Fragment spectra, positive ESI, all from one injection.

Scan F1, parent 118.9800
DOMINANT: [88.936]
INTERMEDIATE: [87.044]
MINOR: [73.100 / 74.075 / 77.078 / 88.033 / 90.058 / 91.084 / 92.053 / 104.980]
Reads as inorganic or metal-containing ion. This scan alone may not settle the call. Retention time: 9.6 min.

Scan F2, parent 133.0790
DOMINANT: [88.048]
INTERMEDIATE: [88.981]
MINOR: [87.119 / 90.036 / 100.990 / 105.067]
Ion formula probably C5H13N2S+. This scan alone may not settle the call. Some main peaks are unassigned, so the spectrum may be mixed. Retention time: 9.6 min.

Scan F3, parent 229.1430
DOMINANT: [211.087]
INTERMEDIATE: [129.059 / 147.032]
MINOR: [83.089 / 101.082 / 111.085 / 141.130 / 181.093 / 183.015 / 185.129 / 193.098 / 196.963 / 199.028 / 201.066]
Ion formula probably C12H21O4+. This scan alone may not settle the call. Some main peaks are unassigned, so the spectrum may be mixed. Retention time: 9.6 min.

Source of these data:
Organism: Homo sapiens
Acquired on: LTQ Orbitrap Velos (Thermo Scientific)
This injection: material: maternal plasma
Title: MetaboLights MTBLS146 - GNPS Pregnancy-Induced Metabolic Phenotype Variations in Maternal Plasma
